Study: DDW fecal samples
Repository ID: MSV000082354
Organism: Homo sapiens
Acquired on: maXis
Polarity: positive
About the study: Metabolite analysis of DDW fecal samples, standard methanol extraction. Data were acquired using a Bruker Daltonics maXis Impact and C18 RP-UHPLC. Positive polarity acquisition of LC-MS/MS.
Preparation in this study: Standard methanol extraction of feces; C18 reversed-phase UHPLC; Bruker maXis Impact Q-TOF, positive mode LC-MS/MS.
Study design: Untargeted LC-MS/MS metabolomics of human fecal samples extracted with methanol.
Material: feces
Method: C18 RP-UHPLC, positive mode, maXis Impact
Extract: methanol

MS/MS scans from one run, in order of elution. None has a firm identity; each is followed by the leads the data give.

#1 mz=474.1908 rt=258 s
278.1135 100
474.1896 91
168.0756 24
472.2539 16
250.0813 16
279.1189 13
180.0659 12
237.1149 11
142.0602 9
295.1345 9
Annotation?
Likely formula C23H28ClN5O4 ([M+H]+, ion C23H29ClN5O4+). Class: Diazinanes. Confidence 0.73.
Chance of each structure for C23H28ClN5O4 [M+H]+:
  0.08 O=c1[nH]n(CCCN2CCN(c3cccc(Cl)c3)CC2)c(=O)n1CCOc1ccccc1O (in silico)
  0.08 O=c1[nH]n(CCCN2CCN(c3cccc(Cl)c3)CC2)c(=O)n1CCOc1cccc(O)c1 (in silico)
  0.84 not listed
Assigned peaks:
  142.0602: C5H8N3O2+
  168.0756: C7H10N3O2+
  250.0813: C11H12N3O4+
  295.1345: C19H19O3+ loss of C4H10ClN5O
  474.1896: precursor

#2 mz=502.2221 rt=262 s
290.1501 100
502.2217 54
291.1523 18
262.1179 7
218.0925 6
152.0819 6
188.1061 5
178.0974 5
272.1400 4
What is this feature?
Tentative composition C25H33ClN5O4+. Confidence 0.58.
Assigned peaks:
  152.0819: C7H10N3O+
  178.0974: C9H12N3O+
  188.1061: C12H14NO+
  218.0925: C11H12N3O2+
  262.1179: C13H16N3O3+
  502.2217: precursor

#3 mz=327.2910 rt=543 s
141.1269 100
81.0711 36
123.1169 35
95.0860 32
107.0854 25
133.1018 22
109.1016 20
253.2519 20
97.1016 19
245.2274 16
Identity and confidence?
Likely formula C20H38O3 ([M+H]+, ion C20H39O3+). Confidence 0.83.
Assigned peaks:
  95.0860: C7H11+
  97.1016: C7H13+
  107.0854: C8H11+
  109.1016: C8H13+
  123.1169: C9H15+
  133.1018: C10H13+ loss of C10H26O3
  141.1269: C9H17O+ loss of C11H22O2
  245.2274: C18H29+ loss of C2H10O3
  253.2519: C17H33O+ loss of C3H6O2

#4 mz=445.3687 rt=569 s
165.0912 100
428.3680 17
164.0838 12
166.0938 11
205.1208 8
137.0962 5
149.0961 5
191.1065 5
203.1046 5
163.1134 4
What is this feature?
Likely formula C29H48O3 ([M+H]+, ion C29H49O3+). Class: Prenol lipids. Confidence 0.84.
Chance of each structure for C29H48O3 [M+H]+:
  0.17 Cc1c(C)c2c(c(C)c1O)CC(=O)C(C)(CCCC(C)CCCC(C)CCCC(C)C)O2
  0.06 Cc1c(C)c2c(c(C)c1O)CCC(C)(CCCC(C)CCCC(C)CCCC1(C)CO1)O2 (in silico)
  0.77 not listed
Assigned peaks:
  137.0962: C9H13O+
  149.0961: C10H13O+
  164.0838: C10H12O2+•
  165.0912: C10H13O2+
  191.1065: C12H15O2+
  428.3680: C29H48O2+•

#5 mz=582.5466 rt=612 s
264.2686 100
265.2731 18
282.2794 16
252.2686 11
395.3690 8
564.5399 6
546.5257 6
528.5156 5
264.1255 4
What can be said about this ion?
Tentatively the lipid Cer 36:1;O3 (C36H71NO4, [M+H]+). Confidence 0.54.
Assigned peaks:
  252.2686: C17H34N+
  264.2686: C18H34N+
  282.2794: C18H36NO+
  528.5156: C36H66NO+ loss of 3 H2O
  546.5257: C36H68NO2+ loss of 2 H2O

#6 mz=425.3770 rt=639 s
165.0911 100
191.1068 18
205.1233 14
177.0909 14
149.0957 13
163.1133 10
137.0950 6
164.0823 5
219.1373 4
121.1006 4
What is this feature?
Formula candidates: C25H49N2O3+ (78% of fragment height). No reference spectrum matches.

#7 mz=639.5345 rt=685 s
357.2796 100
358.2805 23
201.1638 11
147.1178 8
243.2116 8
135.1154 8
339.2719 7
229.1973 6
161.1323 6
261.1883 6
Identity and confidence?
Tentative composition C42H71O4+. Confidence 0.90.
Assigned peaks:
  147.1178: C11H15+
  161.1323: C12H17+
  201.1638: C15H21+
  243.2116: C18H27+
  357.2796: C24H37O2+
